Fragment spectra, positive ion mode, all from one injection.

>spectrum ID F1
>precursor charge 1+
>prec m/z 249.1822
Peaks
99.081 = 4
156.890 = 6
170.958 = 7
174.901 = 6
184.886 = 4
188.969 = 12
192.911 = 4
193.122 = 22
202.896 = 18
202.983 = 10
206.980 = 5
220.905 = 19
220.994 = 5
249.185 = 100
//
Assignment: Likely inorganic or metal-containing ion. The spectrum may be mixed. Eluted at 14.0 min. CE 32.

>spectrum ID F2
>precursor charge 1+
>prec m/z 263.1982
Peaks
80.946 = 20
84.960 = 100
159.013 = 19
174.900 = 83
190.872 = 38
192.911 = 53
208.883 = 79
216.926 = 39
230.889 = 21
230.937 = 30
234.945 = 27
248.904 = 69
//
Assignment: Likely inorganic or metal-containing ion. The spectrum may be mixed. Eluted at 14.0 min. CE 32.

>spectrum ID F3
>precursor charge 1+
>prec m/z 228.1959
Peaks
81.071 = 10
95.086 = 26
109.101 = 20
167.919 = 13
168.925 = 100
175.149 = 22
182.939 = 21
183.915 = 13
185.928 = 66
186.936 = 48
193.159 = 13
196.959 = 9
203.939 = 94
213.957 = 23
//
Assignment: Ion formula probably C13H26NO2+. This spectrum alone may not be enough to confirm it. Some main peaks are unassigned, so the spectrum may be mixed. The spectrum may be mixed. Eluted at 14.0 min. CE 32.

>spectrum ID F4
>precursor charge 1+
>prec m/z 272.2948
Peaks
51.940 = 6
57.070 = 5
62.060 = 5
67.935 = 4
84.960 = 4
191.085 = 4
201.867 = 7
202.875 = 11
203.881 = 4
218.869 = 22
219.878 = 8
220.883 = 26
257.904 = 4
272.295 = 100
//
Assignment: Ion formula probably C17H38NO+. This spectrum alone may not be enough to confirm it. The spectrum may be mixed. Eluted at 14.1 min. CE 32.

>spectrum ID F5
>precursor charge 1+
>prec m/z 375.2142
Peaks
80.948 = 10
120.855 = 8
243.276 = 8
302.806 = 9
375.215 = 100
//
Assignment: Ion formula probably C20H32NaO5+. This scan alone may not settle the call. Eluted at 14.1 min. CE 32.

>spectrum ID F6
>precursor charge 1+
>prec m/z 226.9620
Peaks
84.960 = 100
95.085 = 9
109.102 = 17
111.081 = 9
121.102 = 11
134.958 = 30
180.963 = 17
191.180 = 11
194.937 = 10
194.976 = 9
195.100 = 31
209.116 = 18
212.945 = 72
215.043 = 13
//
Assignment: Not annotated. The spectrum may be mixed. Eluted at 14.1 min. CE 32.

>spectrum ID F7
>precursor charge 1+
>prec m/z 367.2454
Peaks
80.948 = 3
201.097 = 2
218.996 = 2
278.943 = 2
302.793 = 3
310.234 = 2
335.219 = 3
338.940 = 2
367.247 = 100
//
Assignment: Ion formula probably C19H36NaO5+. Another ion of the same compound would help confirm this. Eluted at 14.1 min. CE 32.

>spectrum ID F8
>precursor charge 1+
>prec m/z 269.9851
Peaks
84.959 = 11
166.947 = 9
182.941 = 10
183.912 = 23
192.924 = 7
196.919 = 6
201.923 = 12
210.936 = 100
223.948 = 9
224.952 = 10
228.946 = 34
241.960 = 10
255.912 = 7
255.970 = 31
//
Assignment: Likely inorganic or metal-containing ion. Eluted at 14.1 min. CE 32.

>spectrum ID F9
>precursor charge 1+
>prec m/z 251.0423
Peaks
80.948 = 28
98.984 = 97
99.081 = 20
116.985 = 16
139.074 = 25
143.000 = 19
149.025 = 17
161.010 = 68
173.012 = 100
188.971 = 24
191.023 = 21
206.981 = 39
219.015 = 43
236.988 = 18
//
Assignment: Likely metal adduct ion. The spectrum may be mixed. Eluted at 14.1 min. CE 32.

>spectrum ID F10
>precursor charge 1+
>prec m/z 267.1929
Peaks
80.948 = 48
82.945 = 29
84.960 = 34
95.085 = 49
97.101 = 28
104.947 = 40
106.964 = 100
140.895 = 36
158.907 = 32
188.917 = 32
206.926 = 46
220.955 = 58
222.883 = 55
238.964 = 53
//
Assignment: Likely inorganic or metal-containing ion. The spectrum may be mixed. Eluted at 14.1 min. CE 32.

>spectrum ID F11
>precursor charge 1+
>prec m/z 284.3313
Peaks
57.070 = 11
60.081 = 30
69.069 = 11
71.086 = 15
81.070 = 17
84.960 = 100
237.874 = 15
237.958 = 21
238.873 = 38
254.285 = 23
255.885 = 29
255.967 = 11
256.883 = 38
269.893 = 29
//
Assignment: Small ions: 81.070 C6H9+, 71.086 C5H11+, 69.069 C5H9+, 60.081 C3H10N+, 57.070 C4H9+. Eluted at 14.1 min. CE 32.

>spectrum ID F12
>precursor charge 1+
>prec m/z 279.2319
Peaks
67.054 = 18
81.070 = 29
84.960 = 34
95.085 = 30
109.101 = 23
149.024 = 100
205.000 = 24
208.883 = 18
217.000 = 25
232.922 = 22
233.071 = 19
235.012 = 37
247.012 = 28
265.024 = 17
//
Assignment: Composition C18H31O2+; not identified further. Some main peaks are unassigned, so the spectrum may be mixed. The spectrum may be mixed. Eluted at 14.1 min. CE 32.

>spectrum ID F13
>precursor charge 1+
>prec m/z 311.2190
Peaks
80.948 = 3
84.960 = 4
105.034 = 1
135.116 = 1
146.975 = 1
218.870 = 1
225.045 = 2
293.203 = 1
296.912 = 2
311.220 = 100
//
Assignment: Ion formula probably C16H32NaO4+. This scan alone may not settle the call. Eluted at 14.1 min. CE 32.

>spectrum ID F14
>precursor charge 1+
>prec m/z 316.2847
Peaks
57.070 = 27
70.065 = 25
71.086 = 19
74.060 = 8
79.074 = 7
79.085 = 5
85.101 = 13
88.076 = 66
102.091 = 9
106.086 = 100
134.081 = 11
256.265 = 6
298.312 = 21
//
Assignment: C18H38NO3+; most likely C18H37NO3 as [M+H]+. No structure assigned. The spectrum may be mixed. Eluted at 14.1 min. CE 32.
Fragment ions: 134.081: C5H12NO3+ loss of C13H26; 106.086: C4H12NO2+; 102.091: C5H12NO+; 88.076: C4H10NO+; 85.101: C6H13+; 74.060: C3H8NO+; 71.086: C5H11+; 70.065: C4H8N+; 57.070: C4H9+
Possible structures for C18H37NO3 [M+H]+ (probability): 0.25 N,N-bis(2-hydroxyethyl)tetradecanamide, CCCCCCCCCCCCCC(=O)N(CCO)CCO; 0.75 something else

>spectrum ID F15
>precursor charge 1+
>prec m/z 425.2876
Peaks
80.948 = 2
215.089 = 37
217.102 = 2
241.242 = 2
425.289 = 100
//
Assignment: Ion formula probably C22H42NaO6+. Eluted at 14.1 min. CE 32.
Fragment ions: 425.289: C22H42NaO6+ precursor; 215.089: C8H16NaO5+

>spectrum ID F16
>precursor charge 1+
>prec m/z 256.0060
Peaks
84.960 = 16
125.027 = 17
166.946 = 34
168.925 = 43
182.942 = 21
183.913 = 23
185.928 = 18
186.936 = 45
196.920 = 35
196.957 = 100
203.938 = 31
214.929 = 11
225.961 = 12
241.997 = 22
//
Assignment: Likely inorganic or metal-containing ion. Eluted at 14.1 min. CE 32.

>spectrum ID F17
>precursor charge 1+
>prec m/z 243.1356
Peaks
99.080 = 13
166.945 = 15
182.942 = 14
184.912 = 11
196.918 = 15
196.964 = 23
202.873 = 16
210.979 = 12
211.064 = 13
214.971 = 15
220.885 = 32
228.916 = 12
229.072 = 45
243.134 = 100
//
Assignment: Small ions: 99.080 C6H11O+. Eluted at 14.1 min. CE 32.

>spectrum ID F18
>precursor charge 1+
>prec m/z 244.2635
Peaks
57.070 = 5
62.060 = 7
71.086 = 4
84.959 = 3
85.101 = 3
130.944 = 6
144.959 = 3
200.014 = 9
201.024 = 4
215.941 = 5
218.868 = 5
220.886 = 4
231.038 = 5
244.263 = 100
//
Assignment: C15H34NO+; most likely C15H33NO as [M+H]+. No structure assigned. Eluted at 14.1 min. CE 32.

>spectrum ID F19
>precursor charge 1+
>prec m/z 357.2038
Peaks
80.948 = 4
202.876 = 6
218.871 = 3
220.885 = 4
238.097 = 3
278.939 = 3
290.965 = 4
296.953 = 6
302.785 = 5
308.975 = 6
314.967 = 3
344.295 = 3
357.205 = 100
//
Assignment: Composition C20H30NaO4+; not identified further. Another ion of the same compound would help confirm this. The spectrum may be mixed. Eluted at 14.1 min. CE 32.

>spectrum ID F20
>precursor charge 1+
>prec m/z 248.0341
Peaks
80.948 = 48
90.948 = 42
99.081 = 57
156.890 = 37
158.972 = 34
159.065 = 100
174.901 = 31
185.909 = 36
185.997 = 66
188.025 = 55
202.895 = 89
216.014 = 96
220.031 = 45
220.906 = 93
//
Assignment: Likely inorganic or metal-containing ion. Eluted at 14.1 min. CE 32.

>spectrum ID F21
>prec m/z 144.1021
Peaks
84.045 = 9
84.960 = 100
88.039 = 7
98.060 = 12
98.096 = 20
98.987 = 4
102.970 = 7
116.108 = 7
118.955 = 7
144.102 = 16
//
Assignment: Composition C7H14NO2+; not identified further. Some main peaks are unassigned, so the spectrum may be mixed. Eluted at 14.1 min. CE 32.

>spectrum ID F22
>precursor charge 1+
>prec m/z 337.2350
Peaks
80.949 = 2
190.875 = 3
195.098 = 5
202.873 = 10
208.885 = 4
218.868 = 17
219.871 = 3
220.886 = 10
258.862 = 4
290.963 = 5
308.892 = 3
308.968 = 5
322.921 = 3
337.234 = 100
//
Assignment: Composition C18H34NaO4+; not identified further. Another ion of the same compound would help confirm this. The spectrum may be mixed. Eluted at 14.1 min. CE 32.

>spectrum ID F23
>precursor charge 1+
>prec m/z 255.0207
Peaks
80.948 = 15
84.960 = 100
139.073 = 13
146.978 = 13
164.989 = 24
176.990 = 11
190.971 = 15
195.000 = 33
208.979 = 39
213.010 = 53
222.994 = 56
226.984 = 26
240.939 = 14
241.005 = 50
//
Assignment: Likely calcium adduct ion: CaC6H15O6S+. The spectrum may be mixed. Eluted at 14.1 min. CE 32.

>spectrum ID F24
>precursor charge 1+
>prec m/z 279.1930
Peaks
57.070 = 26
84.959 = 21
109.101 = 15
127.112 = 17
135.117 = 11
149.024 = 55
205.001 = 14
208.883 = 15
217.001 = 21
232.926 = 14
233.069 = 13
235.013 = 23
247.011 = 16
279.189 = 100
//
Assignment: Small ions: 127.112 C8H15O+, 109.101 C8H13+, 57.070 C4H9+. Eluted at 14.1 min. CE 32.

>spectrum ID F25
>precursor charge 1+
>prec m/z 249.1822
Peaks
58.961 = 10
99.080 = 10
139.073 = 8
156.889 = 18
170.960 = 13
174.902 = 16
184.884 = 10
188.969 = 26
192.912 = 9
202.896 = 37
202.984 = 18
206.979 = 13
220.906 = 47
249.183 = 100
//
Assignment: Composition C14H26NaO2+; not identified further. Another ion of the same compound would help confirm this. Some main peaks are unassigned, so the spectrum may be mixed. The spectrum may be mixed. Eluted at 14.1 min. CE 32.

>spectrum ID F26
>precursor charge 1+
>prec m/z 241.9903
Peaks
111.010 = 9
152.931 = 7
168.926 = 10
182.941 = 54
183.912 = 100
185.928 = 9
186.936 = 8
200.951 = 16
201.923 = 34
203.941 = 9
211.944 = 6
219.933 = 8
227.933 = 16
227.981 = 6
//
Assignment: Likely inorganic or metal-containing ion. Eluted at 14.1 min. CE 32.

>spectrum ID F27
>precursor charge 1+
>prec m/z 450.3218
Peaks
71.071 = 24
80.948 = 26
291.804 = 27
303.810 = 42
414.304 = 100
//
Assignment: Ion formula probably C26H44NO5+. Eluted at 14.1 min. CE 32.

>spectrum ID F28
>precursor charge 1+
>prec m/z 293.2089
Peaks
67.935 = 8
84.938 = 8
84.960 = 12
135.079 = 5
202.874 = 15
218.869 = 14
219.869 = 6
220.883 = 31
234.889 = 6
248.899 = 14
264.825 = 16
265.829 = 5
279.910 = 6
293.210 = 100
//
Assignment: Composition C16H30NaO3+; not identified further. Another ion of the same compound would help confirm this. The spectrum may be mixed. Eluted at 14.1 min. CE 32.

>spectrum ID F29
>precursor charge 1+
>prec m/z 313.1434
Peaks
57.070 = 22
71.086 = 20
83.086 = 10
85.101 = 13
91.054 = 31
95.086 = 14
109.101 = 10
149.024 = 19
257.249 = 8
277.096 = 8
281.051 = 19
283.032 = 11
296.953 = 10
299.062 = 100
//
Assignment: Small ions: 109.101 C8H13+, 95.086 C7H11+, 91.054 C7H7+, 85.101 C6H13+, 83.086 C6H11+, 71.086 C5H11+, 57.070 C4H9+. Possible markers: 91.054 (benzyl or tropylium). The spectrum may be mixed. Eluted at 14.1 min. CE 32.

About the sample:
Mass spectrometer: Thermo Q Exactive HF-X Orbitrap
Study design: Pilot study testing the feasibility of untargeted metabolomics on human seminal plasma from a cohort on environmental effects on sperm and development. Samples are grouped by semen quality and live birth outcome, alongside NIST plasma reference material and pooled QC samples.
Run details: run type: pooled QC; chromatography: Reversed phase; Acquity UPLC HSS T3 C18 (100 x 2.1mm, 1.8um); material: Seminal plasma
Title: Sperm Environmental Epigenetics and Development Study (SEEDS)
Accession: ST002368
